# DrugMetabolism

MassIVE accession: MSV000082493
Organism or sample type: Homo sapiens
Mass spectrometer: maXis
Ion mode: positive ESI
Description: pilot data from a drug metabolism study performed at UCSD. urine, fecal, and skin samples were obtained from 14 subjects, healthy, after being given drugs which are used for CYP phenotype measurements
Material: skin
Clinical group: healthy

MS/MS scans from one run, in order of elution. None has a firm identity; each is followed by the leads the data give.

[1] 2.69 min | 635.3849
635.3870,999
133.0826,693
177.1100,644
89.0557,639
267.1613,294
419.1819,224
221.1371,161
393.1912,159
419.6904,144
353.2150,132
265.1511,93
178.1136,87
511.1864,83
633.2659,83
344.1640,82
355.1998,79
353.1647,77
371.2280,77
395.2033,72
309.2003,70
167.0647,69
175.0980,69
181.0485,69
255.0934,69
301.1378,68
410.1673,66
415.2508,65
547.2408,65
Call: Tentative composition C28H59O15+. This scan alone may not settle the call.

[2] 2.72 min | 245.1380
245.1375,999 "precursor"
189.1106,442 "C9H17O4+ loss of C3H4O"
125.0925,423
171.0996,295 "C9H15O3+ loss of C3H6O2"
227.1261,217 "C12H19O4+ loss of H2O"
97.0967,181
143.1071,70 "C8H15O2+ loss of C4H6O3"
228.1306,68
107.0826,58
211.1301,41
83.0807,39
190.1175,35
123.0356,33
153.0875,32
135.0766,31
163.8839,24
153.0572,22
144.0891,21
160.0717,21
128.0769,20
170.0480,19
192.1163,19
227.0749,19
163.1056,19
215.1065,19
85.0619,18
173.0923,18
167.0851,17
Call: Tentative composition C12H21O5+. This scan alone may not settle the call.

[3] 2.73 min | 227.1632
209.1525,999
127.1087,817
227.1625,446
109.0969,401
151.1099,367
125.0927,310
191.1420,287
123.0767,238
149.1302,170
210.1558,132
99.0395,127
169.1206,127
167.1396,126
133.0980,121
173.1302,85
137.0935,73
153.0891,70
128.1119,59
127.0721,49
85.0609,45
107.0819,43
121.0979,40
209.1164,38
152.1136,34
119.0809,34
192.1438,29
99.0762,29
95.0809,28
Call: The ion is C13H23O3+. This scan alone may not settle the call.

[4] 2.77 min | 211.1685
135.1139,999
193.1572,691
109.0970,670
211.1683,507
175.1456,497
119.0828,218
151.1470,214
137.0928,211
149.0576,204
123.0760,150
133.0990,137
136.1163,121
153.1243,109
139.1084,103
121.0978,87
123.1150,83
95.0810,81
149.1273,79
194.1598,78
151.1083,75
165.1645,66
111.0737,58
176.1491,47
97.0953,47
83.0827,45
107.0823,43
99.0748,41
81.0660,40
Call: The ion is C13H23O2+. This scan alone may not settle the call. Some main peaks are unassigned, so the spectrum may be mixed.

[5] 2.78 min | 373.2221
211.1684,999 "C13H23O2+ loss of C6H10O5"
193.1573,315 "C13H21O+ loss of C6H12O6"
135.1138,173
175.1463,125 "C13H19+ loss of C6H14O7"
212.1721,84
109.0977,82
137.0932,44
119.0813,43
133.0974,43
151.1463,35
121.0980,21
194.1604,20
289.1177,20
Call: C19H33O7+; most likely C19H32O7 as [M+H]+. No structure assigned. This scan alone may not settle the call.

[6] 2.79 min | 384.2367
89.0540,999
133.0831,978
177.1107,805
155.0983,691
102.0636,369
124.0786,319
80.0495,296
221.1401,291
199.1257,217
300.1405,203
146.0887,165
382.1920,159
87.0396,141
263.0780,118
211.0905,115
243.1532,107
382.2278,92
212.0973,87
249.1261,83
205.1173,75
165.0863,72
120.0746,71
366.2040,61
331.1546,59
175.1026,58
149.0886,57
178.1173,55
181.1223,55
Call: The ion is C18H35NNaO6+. This ion alone may not settle the call. Some main peaks are unassigned, so the spectrum may be mixed.

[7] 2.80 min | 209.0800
209.0801,999 "precursor"
177.0530,401 "C10H9O3+ loss of CH4O"
191.0692,240 "C11H11O3+ loss of H2O"
149.0570,195
145.0243,91
181.0872,49
107.0404,47
178.0563,41
121.0621,39
192.0727,34
125.0946,31 "C8H13O+ loss of C3O3"
103.0503,31
131.0474,28 "C9H7O+ loss of C2H6O3"
193.1540,27
137.0955,25 "C9H13O+ loss of C2O3"
153.0496,25
163.0343,25
167.1023,24
175.0213,24
147.0418,23 "C9H7O2+ loss of C2H6O2"
153.0889,22 "C9H13O2+ loss of C2O2"
135.0775,22
150.0534,20
163.0747,20 "C10H11O2+ loss of CH2O2"
189.0439,20
99.0389,19
166.0553,19
143.1033,18
Call: The ion is C11H13O4+. This scan alone may not settle the call.
Chance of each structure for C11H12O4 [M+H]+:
24% Sinapaldehyde, COc1cc(C=CC=O)cc(OC)c1O
3% COC(=O)C1=CC2OC1(C)C1(CC1)C2=O
73% other

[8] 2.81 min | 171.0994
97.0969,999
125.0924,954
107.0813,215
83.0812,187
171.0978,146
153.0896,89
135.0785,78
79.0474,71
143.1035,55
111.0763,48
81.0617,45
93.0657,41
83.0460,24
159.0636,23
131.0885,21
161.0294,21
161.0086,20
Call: The ion is C9H15O3+. This scan alone may not settle the call. Some main peaks are unassigned, so the spectrum may be mixed.

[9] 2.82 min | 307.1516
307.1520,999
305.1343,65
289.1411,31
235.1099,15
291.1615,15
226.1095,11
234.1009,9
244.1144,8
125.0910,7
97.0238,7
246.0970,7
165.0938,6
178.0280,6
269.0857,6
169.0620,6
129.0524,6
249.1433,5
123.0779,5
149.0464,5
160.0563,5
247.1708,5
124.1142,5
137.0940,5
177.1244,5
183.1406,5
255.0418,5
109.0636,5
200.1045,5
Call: Tentative composition C15H24NaO5+. This scan alone may not settle the call.

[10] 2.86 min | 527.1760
181.0478,999 "C9H9O4+"
185.0792,294 "C9H13O4+"
343.1022,186 "C15H19O9+ loss of C9H12O4"
199.0591,110 "C9H11O5+"
182.0514,100
325.0911,86 "C15H17O8+"
186.0835,38
344.1075,37
153.0521,26
524.2786,20
Call: Tentatively COc1cc(C(=O)OCC2OC(Oc3cc(OC)c(OC)c(OC)c3)C(O)C(O)C2O)cc(OC)c1O or a related isomer (C24H30O13, [M+H]+). Likely class: Tannins.
Chance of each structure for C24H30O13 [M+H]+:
12% COc1cc(C(=O)OCC2OC(Oc3cc(OC)c(OC)c(OC)c3)C(O)C(O)C2O)cc(OC)c1O
4% COc1cc(OC)c(OC2OC(COC(=O)c3cc(OC)c(O)c(OC)c3)C(O)C(O)C2O)c(OC)c1 (in silico)
84% other

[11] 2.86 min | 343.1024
181.0471,999 "C9H9O4+ loss of C6H10O5"
163.0743,555 "C10H11O2+ loss of C5H8O7"
325.0873,124 "C15H17O8+ loss of H2O"
343.1020,113 "precursor"
137.0586,111 "C8H9O2+"
199.0575,82 "C9H11O5+ loss of C6H8O4"
267.0859,73 "C13H15O6+ loss of C2H4O3"
326.1013,65
221.1066,64
307.1879,55
125.0588,54 "C7H9O2+"
105.0259,49
164.0763,47
341.1944,47
341.2179,47
140.0429,45
168.9906,45
267.1564,44
296.0671,42
283.0844,40
341.1577,40
241.1306,38
249.1527,38
109.0266,36
193.1205,36
209.1173,36
250.1349,35
268.1607,33
Call: Tentative composition C15H19O9+.

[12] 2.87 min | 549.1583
549.1552,999 "precursor"
307.1517,516
337.1029,164 "C18H18NaO5+"
265.1402,136
308.1549,84
181.0480,69
336.1924,43
309.1629,39
305.1390,35 "C17H21O5+"
388.1574,35
547.1765,34
266.1427,33
415.2201,33
501.1831,32
125.0227,32 "C6H5O3+"
189.0887,32
267.1615,32
365.1343,30
436.1613,28
547.3253,28
296.1480,26
379.1458,25
546.2928,24
283.1576,23
305.0973,23 "C14H18NaO6+"
516.2215,23
451.1684,23
520.2606,23
Call: Tentative composition C24H30NaO13+. This ion alone may not settle the call.

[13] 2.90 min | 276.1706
232.1807,999 "C14H22N3+ loss of CO2"
233.1843,243
276.1696,177 "precursor"
150.1250,69
138.1243,46
95.0559,34
215.1555,20
Call: The ion is C15H22N3O2+. This scan alone may not settle the call.
Chance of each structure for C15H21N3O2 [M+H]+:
10% CCCCCc1cccn1C(Cc1cnc[nH]1)C(=O)O (in silico)
90% other

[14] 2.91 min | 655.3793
133.0839,999
89.0549,525
177.1110,440
652.3390,404
652.8428,231
653.3480,208
239.1517,154 "C16H19N2+"
283.1736,147
653.8409,140
325.1998,139 "C18H29O5+"
371.2354,130 "C27H31O+"
337.1079,119
195.1203,113 "C8H19O5+"
339.1833,111 "C24H23N2+"
338.1062,104
316.1741,96 "C15H26NO6+"
327.1972,94
644.3592,90
644.8666,85
221.1405,83
633.3600,80
95.0433,80
331.1783,76 "C22H23N2O+"
111.0406,72
137.0581,72 "C8H9O2+"
178.1169,68
459.2623,68
645.8490,68
Call: Tentative composition C40H51N2O6+. This spectrum alone may not be enough to confirm it.
Chance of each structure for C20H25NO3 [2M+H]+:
29% Retrofractamide A, CC(C)CNC(=O)C=CC=CCCC=Cc1ccc2c(c1)OCO2
4% 9-(1,3-benzodioxol-5-yl)-N-butylnona-2,4,8-trienamide, CCCCNC(=O)C=CC=CCCC=Cc1ccc2c(c1)OCO2
67% other

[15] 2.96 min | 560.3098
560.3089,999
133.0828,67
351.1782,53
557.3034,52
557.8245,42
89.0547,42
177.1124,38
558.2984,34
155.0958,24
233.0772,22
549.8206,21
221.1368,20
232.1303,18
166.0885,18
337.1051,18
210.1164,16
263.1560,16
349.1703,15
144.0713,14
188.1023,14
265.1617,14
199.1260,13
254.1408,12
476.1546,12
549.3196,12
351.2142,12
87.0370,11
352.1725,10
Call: Tentative composition C27H46NO11+. This scan alone may not settle the call.
